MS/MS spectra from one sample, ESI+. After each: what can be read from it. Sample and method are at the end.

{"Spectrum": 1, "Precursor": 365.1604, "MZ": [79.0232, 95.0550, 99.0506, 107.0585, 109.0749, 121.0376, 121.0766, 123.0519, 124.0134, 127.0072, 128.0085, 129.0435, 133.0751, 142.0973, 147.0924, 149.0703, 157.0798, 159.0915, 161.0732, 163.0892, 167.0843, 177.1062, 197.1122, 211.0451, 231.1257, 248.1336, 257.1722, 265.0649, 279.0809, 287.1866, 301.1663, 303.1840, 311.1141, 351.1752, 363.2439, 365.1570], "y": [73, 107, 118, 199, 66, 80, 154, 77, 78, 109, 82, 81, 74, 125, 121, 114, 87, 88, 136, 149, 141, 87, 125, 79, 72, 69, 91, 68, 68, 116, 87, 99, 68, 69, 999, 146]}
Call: By mass alone: 159.0915 C10H11N2+, 142.0973 C6H12N3O+. Observed at 4.1 min.

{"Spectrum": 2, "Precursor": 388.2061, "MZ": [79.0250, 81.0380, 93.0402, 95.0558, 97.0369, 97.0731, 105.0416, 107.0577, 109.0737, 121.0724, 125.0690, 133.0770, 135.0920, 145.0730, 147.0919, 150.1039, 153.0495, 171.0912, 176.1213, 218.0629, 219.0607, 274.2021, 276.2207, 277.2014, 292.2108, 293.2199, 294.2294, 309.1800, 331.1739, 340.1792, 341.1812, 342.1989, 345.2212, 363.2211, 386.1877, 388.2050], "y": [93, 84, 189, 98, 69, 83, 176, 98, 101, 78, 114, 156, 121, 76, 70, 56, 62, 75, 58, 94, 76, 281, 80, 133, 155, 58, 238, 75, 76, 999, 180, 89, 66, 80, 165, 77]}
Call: By mass alone: 171.0912 C11H11N2+, 147.0919 C9H11N2+, 135.0920 C8H11N2+. Observed at 4.1 min.

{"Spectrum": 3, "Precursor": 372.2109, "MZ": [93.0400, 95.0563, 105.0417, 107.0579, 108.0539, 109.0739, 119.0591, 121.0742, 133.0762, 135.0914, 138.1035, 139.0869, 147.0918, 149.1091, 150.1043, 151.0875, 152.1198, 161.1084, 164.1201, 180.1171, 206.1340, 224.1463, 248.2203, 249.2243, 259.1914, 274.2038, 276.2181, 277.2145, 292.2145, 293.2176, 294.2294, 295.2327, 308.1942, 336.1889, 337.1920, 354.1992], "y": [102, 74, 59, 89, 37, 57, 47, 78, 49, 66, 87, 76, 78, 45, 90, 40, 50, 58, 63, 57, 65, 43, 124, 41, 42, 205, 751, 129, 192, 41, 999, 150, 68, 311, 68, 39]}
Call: Neutral losses: 2 H2O to 336.1889. By mass alone: 147.0918 C9H11N2+, 139.0869 C7H11N2O+, 135.0914 C8H11N2+. Observed at 4.2 min.

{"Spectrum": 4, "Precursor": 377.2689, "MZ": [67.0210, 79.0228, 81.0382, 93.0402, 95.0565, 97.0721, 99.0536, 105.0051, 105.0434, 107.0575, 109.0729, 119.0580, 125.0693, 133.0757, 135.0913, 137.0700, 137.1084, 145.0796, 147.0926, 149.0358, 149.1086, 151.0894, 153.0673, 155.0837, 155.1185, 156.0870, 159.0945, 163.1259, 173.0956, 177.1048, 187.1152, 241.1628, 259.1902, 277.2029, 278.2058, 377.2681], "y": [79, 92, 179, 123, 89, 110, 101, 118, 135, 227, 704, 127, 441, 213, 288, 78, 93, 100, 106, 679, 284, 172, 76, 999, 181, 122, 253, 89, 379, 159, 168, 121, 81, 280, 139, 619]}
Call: By mass alone: 155.1185 C8H15N2O+, 135.0913 C8H11N2+, 133.0757 C8H9N2+. Observed at 4.7 min.

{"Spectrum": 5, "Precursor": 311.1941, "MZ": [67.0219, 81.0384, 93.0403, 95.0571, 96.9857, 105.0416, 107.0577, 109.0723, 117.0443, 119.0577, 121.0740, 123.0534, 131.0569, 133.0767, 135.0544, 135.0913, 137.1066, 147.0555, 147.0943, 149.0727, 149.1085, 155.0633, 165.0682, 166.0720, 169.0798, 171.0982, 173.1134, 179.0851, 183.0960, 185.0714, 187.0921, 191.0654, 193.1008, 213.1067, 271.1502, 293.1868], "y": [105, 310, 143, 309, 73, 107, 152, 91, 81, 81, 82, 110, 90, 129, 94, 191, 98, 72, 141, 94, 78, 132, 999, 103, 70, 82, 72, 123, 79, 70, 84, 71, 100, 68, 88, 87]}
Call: By mass alone: 137.1066 C8H13N2+. Observed at 5.0 min.

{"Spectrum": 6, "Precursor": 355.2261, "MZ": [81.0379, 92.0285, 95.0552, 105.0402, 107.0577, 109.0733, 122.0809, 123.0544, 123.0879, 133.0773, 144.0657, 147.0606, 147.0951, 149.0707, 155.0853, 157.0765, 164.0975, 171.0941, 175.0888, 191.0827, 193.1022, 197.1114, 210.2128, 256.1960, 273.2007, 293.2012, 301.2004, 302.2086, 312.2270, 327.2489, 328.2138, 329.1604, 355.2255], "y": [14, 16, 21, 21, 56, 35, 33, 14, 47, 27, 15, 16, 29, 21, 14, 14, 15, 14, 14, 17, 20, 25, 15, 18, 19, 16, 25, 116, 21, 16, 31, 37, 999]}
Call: Neutral losses: HCN to 328.2138. By mass alone: 155.0853 C12H11+, 144.0657 C6H10NO3+, 122.0809 C4H12NO3+. Observed at 5.0 min.

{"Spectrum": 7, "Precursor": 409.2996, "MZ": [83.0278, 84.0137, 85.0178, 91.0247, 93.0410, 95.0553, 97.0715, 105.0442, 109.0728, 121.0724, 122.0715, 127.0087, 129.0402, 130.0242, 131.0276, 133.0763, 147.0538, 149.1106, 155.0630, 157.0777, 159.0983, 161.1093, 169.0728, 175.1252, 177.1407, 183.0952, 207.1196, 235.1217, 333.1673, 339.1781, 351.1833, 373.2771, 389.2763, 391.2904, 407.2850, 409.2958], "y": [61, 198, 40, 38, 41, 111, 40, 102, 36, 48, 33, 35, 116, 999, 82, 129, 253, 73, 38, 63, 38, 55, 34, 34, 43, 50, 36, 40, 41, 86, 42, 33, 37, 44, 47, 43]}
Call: By mass alone: 133.0763 C8H9N2+, 105.0442 C6H5N2+. Observed at 5.1 min.

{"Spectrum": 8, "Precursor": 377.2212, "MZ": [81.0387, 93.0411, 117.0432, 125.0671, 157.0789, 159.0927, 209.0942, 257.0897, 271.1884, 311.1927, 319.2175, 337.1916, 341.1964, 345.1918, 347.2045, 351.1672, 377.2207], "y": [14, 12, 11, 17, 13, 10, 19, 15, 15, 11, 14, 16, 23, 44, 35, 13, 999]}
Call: Tentative composition C22H30N2NaO2+. This ion alone may not settle the call. Observed at 5.3 min.

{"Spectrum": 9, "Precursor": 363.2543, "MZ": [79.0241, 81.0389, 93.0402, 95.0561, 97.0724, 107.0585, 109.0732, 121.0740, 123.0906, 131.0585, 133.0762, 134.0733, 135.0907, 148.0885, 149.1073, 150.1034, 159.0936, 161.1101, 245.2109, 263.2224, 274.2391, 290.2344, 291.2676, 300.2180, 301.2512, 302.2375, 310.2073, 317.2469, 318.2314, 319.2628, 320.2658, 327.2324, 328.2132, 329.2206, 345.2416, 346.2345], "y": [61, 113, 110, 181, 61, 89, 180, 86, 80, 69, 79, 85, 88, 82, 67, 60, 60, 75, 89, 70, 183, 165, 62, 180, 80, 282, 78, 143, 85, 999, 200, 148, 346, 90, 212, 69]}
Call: Tentative composition C22H35O4+. Observed at 5.4 min.

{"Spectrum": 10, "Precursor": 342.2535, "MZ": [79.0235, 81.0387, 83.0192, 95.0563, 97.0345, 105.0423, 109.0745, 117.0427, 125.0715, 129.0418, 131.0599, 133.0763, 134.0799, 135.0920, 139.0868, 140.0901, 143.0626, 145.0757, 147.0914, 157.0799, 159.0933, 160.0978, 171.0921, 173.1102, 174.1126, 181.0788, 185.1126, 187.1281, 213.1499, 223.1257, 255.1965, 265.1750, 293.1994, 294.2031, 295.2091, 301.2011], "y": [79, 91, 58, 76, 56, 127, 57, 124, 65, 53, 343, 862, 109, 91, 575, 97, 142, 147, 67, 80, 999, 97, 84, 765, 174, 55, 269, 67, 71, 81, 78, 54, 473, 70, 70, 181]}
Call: By mass alone: 147.0914 C9H11N2+, 145.0757 C9H9N2+, 139.0868 C7H11N2O+, 135.0920 C8H11N2+, 133.0763 C8H9N2+, 131.0599 C8H7N2+, 125.0715 C6H9N2O+. Observed at 5.5 min.

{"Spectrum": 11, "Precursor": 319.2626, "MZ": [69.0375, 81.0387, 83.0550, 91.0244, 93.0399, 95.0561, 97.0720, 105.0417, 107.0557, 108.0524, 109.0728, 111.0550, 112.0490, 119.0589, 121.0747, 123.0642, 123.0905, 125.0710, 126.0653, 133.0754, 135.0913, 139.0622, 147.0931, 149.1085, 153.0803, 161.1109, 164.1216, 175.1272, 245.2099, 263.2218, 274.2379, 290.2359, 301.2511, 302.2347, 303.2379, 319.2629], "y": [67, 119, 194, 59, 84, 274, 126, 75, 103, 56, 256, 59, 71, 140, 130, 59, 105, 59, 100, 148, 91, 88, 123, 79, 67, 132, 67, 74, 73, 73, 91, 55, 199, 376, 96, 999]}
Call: Neutral losses: NH3 to 302.2347, H2O to 301.2511. By mass alone: 111.0550 C5H7N2O+. Observed at 5.8 min.

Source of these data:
Species named by the depositors: Several mushrooms species
Instrument: impact HD
Sample: material: mushroom fruiting body tissue; setting: wild collected, mushroom festival, rural; extract: methanol
Study: Mount Pisgah Mushrooms 2019 Samples
Repository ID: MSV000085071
